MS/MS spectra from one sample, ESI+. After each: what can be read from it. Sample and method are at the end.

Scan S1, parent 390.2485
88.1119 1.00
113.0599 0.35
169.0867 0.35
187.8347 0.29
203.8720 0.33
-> Best ion formula, uncertain: C19H36NO7+. This scan alone may not settle the call. Confidence 0.77. RT = 0.6 min Collision energy 30.
Annotated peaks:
  88.1119 C5H14N+
  113.0599 C6H9O2+

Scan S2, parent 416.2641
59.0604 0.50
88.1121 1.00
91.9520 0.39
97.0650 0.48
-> Best ion formula, uncertain: C21H38NO7+. This ion alone may not settle the call. Confidence 0.74. The spectrum may be mixed. RT = 0.5 min Collision energy 30.
Annotated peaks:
  88.1121 C5H14N+
  97.0650 C6H9O+

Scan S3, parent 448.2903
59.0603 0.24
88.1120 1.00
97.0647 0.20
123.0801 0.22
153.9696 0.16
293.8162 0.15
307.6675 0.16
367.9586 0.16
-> Small ions: 123.0801 C8H11O+, 97.0647 C6H9O+, 88.1120 C5H14N+, 59.0603 C2H7N2+. No formula scored well. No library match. The spectrum may be mixed. RT = 0.6 min Collision energy 30.

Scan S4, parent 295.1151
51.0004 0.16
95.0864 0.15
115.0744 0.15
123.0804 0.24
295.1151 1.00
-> C13H20NaO6+; most likely C13H20O6 as [M+Na]+. No structure assigned. This ion alone may not settle the call. Confidence 0.86. The spectrum may be mixed. RT = 0.5 min Collision energy 30.
Annotated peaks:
  115.0744 C6H11O2+
  123.0804 C8H11O+
  295.1151 C13H20NaO6+ (precursor)

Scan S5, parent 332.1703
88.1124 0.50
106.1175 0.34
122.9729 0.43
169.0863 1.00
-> Best ion formula, uncertain: C15H26NO7+. This scan alone may not settle the call. Confidence 0.69. The spectrum may be mixed. RT = 0.5 min Collision energy 30.
Annotated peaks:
  88.1124 C5H14N+
  169.0863 C9H13O3+

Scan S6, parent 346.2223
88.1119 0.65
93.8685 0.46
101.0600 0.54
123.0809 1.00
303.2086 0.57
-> Best ion formula, uncertain: C17H32NO6+. Confidence 0.55. RT = 0.5 min Collision energy 30.
Annotated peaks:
  88.1119 C5H14N+
  101.0600 C5H9O2+
  123.0809 C8H11O+

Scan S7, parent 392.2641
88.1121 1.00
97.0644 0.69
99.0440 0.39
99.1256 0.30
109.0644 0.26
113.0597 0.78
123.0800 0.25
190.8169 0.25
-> Best ion formula, uncertain: C19H38NO7+. Confidence 0.61. The spectrum may be mixed. RT = 0.6 min Collision energy 30.
Annotated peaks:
  88.1121 C5H14N+
  97.0644 C6H9O+
  99.0440 C5H7O2+
  109.0644 C7H9O+
  113.0597 C6H9O2+
  123.0800 C8H11O+

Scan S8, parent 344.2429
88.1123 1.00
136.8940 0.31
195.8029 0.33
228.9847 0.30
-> Best ion formula, uncertain: C18H34NO5+. Confidence 0.89. The spectrum may be mixed. RT = 0.5 min Collision energy 30.
Annotated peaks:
  88.1123 C5H14N+

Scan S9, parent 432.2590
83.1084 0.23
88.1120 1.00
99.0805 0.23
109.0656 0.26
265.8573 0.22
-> Small ions: 99.0805 C6H11O+, 88.1120 C5H14N+. No formula scored well. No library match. The spectrum may be mixed. RT = 0.6 min Collision energy 30.

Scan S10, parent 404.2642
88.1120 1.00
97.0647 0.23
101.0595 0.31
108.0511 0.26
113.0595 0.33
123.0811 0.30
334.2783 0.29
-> Best ion formula, uncertain: C20H38NO7+. This scan alone may not settle the call. Confidence 0.84. RT = 0.6 min Collision energy 30.
Annotated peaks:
  88.1120 C5H14N+
  97.0647 C6H9O+
  101.0595 C5H9O2+
  113.0595 C6H9O2+
  123.0811 C8H11O+

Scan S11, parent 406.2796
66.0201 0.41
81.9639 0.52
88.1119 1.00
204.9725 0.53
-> Best ion formula, uncertain: C20H40NO7+. This scan alone may not settle the call. Some main peaks are unassigned, so the spectrum may be mixed. The spectrum may be mixed. RT = 0.5 min Collision energy 30.

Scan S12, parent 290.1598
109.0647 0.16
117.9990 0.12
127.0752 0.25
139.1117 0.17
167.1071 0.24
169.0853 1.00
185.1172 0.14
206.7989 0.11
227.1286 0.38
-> C13H24NO6+; most likely C13H20O6 as [M+NH4]+. No structure assigned. Confidence 0.88. RT = 0.6 min Collision energy 30.
Annotated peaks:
  109.0647 C7H9O+
  127.0752 C7H11O2+
  139.1117 C9H15O+
  167.1071 C10H15O2+
  169.0853 C9H13O3+
  185.1172 C10H17O3+
Structure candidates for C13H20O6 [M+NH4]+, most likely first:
  6,8-dioxotridecanedioic acid, O=C(O)CCCCC(=O)CC(=O)CCCCC(=O)O (0.05)
  CCC1CC(=O)OC(C)CC(=O)OC(C)CC(=O)O1 (0.03)
  CC(C)(CC(=O)CC(=O)CC(C)(C)C(=O)O)C(=O)O (in silico) (0.03)
  not listed (0.89)

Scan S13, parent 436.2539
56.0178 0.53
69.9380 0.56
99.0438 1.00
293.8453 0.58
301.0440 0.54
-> Best ion formula, uncertain: C20H38NO9+. This scan alone may not settle the call. Some main peaks are unassigned, so the spectrum may be mixed. RT = 0.6 min Collision energy 30.

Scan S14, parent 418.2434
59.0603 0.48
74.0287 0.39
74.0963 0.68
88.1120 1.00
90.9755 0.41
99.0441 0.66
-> Best ion formula, uncertain: C20H36NO8+. This scan alone may not settle the call. Confidence 0.84. The spectrum may be mixed. RT = 0.6 min Collision energy 30.
Annotated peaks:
  74.0963 C4H12N+
  88.1120 C5H14N+
  99.0441 C5H7O2+

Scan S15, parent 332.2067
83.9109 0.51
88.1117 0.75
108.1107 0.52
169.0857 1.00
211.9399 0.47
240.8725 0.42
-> Best ion formula, uncertain: C16H30NO6+. Some main peaks are unassigned, so the spectrum may be mixed. RT = 0.6 min Collision energy 30.

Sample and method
Species: Caenorhabditis elegans
MS platform: Thermo Orbitrap ID-X Tribrid
Medium: NGM plates with OP50, 51 mM NaCl
Material: whole worms (day 1 adults)
Genotype: wild type
Time: day 1 adult
Method: positive mode lipidomics, C18
This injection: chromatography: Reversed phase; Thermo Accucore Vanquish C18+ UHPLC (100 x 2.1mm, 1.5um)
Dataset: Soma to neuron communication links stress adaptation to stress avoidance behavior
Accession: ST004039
